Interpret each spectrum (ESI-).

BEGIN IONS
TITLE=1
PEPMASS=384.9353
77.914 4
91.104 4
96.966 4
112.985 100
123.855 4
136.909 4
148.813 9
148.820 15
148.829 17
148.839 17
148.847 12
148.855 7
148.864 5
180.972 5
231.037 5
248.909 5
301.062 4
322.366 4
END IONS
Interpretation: Reads as inorganic or metal-containing ion. Estimated probability 0.80. tR 2.9 min. Energy setting: 30.

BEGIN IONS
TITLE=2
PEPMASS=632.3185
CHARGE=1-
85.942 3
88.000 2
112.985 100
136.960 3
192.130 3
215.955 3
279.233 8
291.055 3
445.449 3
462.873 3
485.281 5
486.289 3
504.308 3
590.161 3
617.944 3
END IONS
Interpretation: Best ion formula, uncertain: C28H52NNaO11P-. Another ion of the same compound would help confirm this. Estimated probability 0.80. tR 2.9 min. Energy setting: 30.
Peak assignments: 279.233 = C18H31O2- | 112.985 = C2H2NaO4-

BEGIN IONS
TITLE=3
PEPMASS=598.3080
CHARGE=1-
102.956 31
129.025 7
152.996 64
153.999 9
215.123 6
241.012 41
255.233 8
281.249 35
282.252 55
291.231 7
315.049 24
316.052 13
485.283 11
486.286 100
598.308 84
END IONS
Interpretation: Composition C27H50O12P-; not identified further. What was isolated is the M+1 isotope of that ion. Estimated probability 0.98. tR 2.9 min. Energy setting: 30.

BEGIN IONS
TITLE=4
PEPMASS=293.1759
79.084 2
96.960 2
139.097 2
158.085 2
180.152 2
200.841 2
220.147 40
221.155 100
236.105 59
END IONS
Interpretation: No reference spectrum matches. Candidate ion formulas, none certain: C17H25O4- (score 0.86, explains 78%). tR 2.9 min. Energy setting: 30.

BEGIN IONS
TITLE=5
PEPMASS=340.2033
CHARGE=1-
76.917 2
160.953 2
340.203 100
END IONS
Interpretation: Best ion formula, uncertain: C19H31O3S-. What was isolated is the M+1 isotope of that ion. tR 2.9 min. Energy setting: 30.

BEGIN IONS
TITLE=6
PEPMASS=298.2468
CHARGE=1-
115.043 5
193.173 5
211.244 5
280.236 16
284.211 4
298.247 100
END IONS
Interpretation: Composition C18H33O3-; not identified further. What was isolated is the M+1 isotope of that ion. tR 2.9 min. Energy setting: 30.

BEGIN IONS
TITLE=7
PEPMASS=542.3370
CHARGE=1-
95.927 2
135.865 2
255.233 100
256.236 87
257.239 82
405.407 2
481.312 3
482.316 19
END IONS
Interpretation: Likely the lipid LPC 16:0 (C24H50NO7P, [M+HCOO]-). What was isolated is the M+2 isotope of that ion. Estimated probability 0.80. tR 2.9 min. Energy setting: 30.

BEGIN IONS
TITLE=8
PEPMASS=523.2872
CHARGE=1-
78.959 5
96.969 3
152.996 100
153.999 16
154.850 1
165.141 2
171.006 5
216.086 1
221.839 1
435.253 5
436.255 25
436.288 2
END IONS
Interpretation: Composition C24H45NO9P-; not identified further. What was isolated is the M+1 isotope of that ion. Estimated probability 0.98. tR 3.0 min. Energy setting: 30.

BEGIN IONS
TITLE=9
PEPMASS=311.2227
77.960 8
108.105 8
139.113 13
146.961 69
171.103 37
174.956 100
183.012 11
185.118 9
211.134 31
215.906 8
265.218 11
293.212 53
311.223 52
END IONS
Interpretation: Best ion formula, uncertain: C18H31O4-. May be an in-source fragment. tR 3.0 min. Energy setting: 30.

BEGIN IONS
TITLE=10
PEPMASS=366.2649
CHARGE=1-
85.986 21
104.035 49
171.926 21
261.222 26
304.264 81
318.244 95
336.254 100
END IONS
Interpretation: A weak lead: FA 18:2 amide of serine, C21H37NO4, [M-H]-. Estimated probability 0.65. tR 3.0 min. Energy setting: 30.
Peak assignments: 336.254 = C20H34NO3- (loss of CH2O) | 318.244 = C20H32NO2- (loss of CH4O2) | 304.264 = C20H34NO- (loss of CH2O3) | 261.222 = C18H29O- | 104.035 = C3H6NO3-

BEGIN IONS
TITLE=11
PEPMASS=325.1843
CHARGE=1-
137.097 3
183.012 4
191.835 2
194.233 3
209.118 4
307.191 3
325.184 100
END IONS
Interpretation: C18H29O3S-; most likely C18H30O3S as [M-H]-. No structure assigned. This scan alone may not settle the call. Estimated probability 0.86. tR 3.0 min. Energy setting: 30.
Candidates for C18H30O3S [M-H]-, with the chance of each: Dodecylbenzenesulfonic acid, CCCCCCCCCCCCc1ccc(S(=O)(=O)O)cc1: 39% | 4-dodecan-3-ylbenzenesulfonic acid, CCCCCCCCCC(CC)c1ccc(S(=O)(=O)O)cc1: 9% | 4-dodecan-2-ylbenzenesulfonic acid, CCCCCCCCCCC(C)c1ccc(S(=O)(=O)O)cc1: 3% | other: 49%
Peak assignments: 325.184 = C18H29O3S- precursor | 209.118 = C12H17O3- | 183.012 = C8H7O3S- | 137.097 = C9H13O-

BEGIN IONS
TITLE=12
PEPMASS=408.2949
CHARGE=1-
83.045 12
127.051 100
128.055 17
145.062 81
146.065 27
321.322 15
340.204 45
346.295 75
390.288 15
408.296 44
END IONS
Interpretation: Likely the lipid FA 18:2 amide of glutamine (C23H40N2O4, [M-H]-). What was isolated is the M+1 isotope of that ion. Estimated probability 0.85. tR 3.0 min. Energy setting: 30.

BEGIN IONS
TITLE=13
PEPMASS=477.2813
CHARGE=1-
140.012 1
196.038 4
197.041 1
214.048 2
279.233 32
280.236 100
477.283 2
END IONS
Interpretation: Composition C23H43NO7P-; not identified further. What was isolated is the M+1 isotope of that ion. tR 3.0 min. Energy setting: 30.

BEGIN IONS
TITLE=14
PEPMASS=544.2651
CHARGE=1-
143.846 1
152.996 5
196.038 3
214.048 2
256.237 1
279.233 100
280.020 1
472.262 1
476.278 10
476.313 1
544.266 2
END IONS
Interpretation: A weak lead: LPE 18:2, C23H44NO7P, [M-H+HCOONa]-. Another ion of the same compound would help confirm this. Estimated probability 0.64. tR 3.0 min. Energy setting: 30.
Peak assignments: 544.266 = C24H44NNaO9P- precursor | 279.233 = C18H31O2-

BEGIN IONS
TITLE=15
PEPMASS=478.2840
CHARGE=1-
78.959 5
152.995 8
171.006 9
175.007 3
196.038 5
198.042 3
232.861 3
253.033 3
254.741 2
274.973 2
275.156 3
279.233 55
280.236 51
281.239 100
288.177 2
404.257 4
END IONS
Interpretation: A weak lead: LPE 18:2, C23H44NO7P, [M-H]-. What was isolated is the M+2 isotope of that ion. Estimated probability 0.57. tR 3.0 min. Energy setting: 30.

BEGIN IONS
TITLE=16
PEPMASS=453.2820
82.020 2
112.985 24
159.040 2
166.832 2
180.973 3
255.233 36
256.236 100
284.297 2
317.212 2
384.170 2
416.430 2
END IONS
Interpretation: Composition C21H43NO7P-; not identified further. What was isolated is the M+1 isotope of that ion. tR 3.0 min. Energy setting: 30.

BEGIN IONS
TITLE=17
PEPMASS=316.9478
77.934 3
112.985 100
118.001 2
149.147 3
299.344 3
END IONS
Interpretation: Reads as inorganic or metal-containing ion. Estimated probability 0.65. tR 3.0 min. Energy setting: 30.

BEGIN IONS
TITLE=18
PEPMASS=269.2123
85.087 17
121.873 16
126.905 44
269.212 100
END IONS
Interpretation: Best ion formula, uncertain: C16H29O3-. This scan alone may not settle the call. tR 3.0 min. Energy setting: 30.

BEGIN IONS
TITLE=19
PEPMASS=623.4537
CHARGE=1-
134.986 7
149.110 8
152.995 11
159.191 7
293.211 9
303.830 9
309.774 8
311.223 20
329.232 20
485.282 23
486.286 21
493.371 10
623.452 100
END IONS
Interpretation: Best ion formula, uncertain: C36H63O8-. This scan alone may not settle the call. tR 3.0 min. Energy setting: 30.

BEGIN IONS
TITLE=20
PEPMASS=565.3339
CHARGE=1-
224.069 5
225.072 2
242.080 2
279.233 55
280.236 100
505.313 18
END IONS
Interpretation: Composition C27H51NO9P-; not identified further. What was isolated is the M+1 isotope of that ion. tR 3.0 min. Energy setting: 30.

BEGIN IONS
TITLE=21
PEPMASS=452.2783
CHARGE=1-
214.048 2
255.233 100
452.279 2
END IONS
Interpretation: A weak lead: LPE 16:0, C21H44NO7P, [M-H]-. Estimated probability 0.65. tR 3.0 min. Energy setting: 30.
Peak assignments: 452.279 = C21H43NO7P- precursor | 255.233 = C16H31O2-

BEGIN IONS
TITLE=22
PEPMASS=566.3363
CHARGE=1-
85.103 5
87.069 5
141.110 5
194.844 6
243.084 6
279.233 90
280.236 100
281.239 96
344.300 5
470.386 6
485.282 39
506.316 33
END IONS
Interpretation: Best ion formula, uncertain: C27H51NO9P-. Class: Glycerophospholipids. What was isolated is the M+2 isotope of that ion. Estimated probability 0.90. tR 3.0 min. Energy setting: 30.

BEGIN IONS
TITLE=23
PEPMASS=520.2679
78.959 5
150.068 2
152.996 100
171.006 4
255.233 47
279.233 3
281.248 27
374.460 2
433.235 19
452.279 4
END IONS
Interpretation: A weak lead: LPS 18:2, C24H44NO9P, [M-H]-. Estimated probability 0.66. tR 3.0 min. Energy setting: 30.
Peak assignments: 433.235 = C21H38O7P- (loss of C3H5NO2) | 281.248 = C18H33O2- | 255.233 = C16H31O2- | 171.006 = C3H8O6P- | 152.996 = C3H6O5P- | 78.959 = O3P-

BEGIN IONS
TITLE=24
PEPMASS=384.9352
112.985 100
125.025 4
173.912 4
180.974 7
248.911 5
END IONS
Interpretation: Likely salt cluster ion: C6O6F9Na2-. Estimated probability 0.94. tR 3.0 min. Energy setting: 30.

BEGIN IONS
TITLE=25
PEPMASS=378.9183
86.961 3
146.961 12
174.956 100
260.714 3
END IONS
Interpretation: Reads as inorganic or metal-containing ion. Estimated probability 0.65. tR 3.0 min. Energy setting: 30.

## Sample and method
Organism: Helicoverpa armigera
Instrument: Thermo Fusion Tribrid Orbitrap
Material: whole larvae
Medium: artificial diet
Method: negative mode
Time: late response (48 h)
Treatment: artificial diet (control)
Run details: sample source: Late
Data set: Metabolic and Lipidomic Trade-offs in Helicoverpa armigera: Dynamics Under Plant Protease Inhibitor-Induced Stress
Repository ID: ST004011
